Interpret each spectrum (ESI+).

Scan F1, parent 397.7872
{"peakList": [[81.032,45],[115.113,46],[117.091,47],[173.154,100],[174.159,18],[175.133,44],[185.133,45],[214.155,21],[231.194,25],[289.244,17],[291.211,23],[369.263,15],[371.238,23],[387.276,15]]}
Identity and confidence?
By mass alone: 115.113 C7H15O+. No formula scored well. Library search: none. Observed at 453 s.

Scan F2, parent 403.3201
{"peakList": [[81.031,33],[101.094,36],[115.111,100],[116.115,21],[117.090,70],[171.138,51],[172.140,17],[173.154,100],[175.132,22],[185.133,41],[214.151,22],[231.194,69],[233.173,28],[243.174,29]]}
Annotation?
Formula candidates: C26H43O3+ 0.76. Under C26H43O3+: assigned ions: 243.174 C17H23O+, 231.194 C13H27O3+, 185.133 C14H17+, 175.132 C9H19O3+, 173.154 C10H21O2+, 171.138 C10H19O2+, 117.090 C6H13O2+, 115.111 C7H15O+. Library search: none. Observed at 456 s.

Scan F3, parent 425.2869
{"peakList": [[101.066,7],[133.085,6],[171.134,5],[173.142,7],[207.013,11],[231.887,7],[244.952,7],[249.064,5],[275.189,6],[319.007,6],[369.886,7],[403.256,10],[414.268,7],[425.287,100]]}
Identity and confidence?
Tentative composition C22H42NaO6+. This ion alone may not settle the call. Observed at 456 s.

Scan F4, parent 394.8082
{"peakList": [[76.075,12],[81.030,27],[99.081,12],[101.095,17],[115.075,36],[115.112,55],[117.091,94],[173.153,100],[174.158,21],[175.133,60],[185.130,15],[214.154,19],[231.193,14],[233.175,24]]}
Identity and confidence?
By mass alone: 76.075 C3H10NO+. No formula scored well. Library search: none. Observed at 457 s.

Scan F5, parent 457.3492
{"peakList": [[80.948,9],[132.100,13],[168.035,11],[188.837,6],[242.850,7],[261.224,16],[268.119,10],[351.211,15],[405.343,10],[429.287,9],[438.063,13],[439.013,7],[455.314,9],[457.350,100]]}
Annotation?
Tentative composition C24H50NaO6+. This ion alone may not settle the call. Observed at 458 s.

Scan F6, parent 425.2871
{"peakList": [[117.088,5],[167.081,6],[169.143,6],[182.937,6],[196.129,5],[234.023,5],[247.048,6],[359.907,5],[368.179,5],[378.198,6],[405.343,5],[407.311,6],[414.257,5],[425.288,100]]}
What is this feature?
Tentative composition C22H42NaO6+. This ion alone may not settle the call. Observed at 458 s.

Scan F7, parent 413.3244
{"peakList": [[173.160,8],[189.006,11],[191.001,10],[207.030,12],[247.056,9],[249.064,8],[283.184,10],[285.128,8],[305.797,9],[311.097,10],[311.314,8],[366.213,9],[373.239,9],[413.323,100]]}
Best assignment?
Tentative composition C22H46NaO5+. This ion alone may not settle the call. Observed at 459 s.

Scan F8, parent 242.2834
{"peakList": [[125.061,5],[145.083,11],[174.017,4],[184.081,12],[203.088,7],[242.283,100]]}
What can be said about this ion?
Tentative composition C16H36N+. Observed at 460 s.

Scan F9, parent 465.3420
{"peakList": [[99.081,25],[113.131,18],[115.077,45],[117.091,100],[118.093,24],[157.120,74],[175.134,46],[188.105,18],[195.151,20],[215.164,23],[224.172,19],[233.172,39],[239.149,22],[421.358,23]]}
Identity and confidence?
Tentative composition C24H49O8+. A better scan would help confirm this. Observed at 463 s.

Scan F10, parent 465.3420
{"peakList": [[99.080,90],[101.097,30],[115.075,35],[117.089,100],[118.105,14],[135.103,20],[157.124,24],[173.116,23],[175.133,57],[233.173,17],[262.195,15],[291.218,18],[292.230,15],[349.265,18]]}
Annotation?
Tentative composition C24H49O8+. Much of the strong signal is not assigned to this ion. Observed at 465 s.

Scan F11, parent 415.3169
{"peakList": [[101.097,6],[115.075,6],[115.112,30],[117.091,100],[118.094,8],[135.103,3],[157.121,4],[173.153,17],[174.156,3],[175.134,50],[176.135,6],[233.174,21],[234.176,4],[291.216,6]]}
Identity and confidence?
By mass alone: 101.097 C6H13O+. Formula candidates: C22H43N2O5+ 0.49. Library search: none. Observed at 468 s.

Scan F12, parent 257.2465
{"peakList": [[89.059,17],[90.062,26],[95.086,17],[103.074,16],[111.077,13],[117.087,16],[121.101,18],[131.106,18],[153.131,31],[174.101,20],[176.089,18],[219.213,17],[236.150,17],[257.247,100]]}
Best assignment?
C16H33O2+; most likely C16H32O2 as [M+H]+. No structure assigned. Observed at 469 s.

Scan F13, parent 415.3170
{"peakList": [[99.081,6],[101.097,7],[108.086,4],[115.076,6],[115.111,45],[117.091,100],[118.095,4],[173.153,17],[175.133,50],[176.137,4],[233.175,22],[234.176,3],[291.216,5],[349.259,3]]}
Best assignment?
Formula candidates: C22H43N2O5+ 0.37. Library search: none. Observed at 470 s.

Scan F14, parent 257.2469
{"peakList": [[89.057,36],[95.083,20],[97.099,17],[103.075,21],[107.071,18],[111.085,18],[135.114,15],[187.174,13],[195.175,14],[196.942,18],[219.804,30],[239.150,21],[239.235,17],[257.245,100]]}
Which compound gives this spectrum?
C16H33O2+; most likely C16H32O2 as [M+H]+. No structure assigned. Much of the strong signal is not assigned to this ion. Observed at 470 s.

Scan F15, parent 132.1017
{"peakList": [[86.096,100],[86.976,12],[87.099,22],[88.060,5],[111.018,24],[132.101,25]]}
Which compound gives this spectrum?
Tentatively Leucine, CC(C)CC(N)C(=O)O or a related isomer (C6H13NO2, [M+H]+). A better scan would help confirm this. Confidence 0.59. Observed at 473 s.
Candidates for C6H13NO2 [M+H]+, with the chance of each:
Leucine, CC(C)CC(N)C(=O)O, p=0.59
Isoleucine, CCC(C)C(N)C(=O)O, p=0.05
none of these, p=0.36
Peak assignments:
86.096: C5H12N+ (CH2O2 lost)
132.101: C6H14NO2+ (precursor)

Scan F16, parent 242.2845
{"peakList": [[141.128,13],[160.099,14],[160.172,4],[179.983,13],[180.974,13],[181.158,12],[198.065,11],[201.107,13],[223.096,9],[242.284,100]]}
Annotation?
Tentative composition C16H36N+. Observed at 473 s.

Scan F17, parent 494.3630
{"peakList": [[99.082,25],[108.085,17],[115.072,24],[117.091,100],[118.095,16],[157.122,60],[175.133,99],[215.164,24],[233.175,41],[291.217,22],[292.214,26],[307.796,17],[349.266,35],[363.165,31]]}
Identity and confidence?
No formula scored well. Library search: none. Observed at 476 s.

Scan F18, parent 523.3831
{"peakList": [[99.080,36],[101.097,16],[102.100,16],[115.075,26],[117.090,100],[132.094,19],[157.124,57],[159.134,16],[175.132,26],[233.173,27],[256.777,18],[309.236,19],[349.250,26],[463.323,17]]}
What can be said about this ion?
[M+H-H2O]+ of C27H56O10; best candidate, uncertain: PPG (9), CC(O)COC(C)COC(C)COC(C)COC(C)COC(C)COC(C)COC(C)COC(C)CO. Observed at 487 s.

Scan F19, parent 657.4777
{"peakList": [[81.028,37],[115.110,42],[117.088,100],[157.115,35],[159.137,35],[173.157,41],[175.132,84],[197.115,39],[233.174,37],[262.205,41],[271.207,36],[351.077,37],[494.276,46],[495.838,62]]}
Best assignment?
Tentative composition C33H69O12+. This spectrum alone may not be enough to confirm it. Much of the strong signal is not assigned to this ion. Observed at 497 s.

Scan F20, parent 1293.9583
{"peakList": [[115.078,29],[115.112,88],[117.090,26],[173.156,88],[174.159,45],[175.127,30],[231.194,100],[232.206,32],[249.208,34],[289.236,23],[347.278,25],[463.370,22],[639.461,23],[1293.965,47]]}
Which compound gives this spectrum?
By mass alone: 174.159 C8H20N3O+. No formula scored well. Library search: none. Observed at 569 s.

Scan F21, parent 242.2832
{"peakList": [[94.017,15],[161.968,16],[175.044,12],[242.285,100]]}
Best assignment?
Tentative composition C16H36N+. Observed at 585 s.

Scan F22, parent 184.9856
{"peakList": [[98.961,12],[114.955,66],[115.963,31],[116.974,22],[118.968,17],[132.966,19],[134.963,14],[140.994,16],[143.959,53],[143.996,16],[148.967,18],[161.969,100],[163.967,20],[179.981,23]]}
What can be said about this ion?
Likely inorganic or metal-containing ion. Confidence 0.80. Observed at 598 s.

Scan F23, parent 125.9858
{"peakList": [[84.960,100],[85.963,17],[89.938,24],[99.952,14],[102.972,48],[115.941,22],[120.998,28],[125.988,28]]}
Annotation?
Likely inorganic or metal-containing ion. Confidence 0.80. Observed at 601 s.

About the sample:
Source: Homo sapiens
MS platform: maXis
Material: skin swab, Armpit
Method: C18 positive ESI, maXis Q-TOF
Treatment: common beauty products applied
Clinical group: healthy
Time: week 4
Dataset: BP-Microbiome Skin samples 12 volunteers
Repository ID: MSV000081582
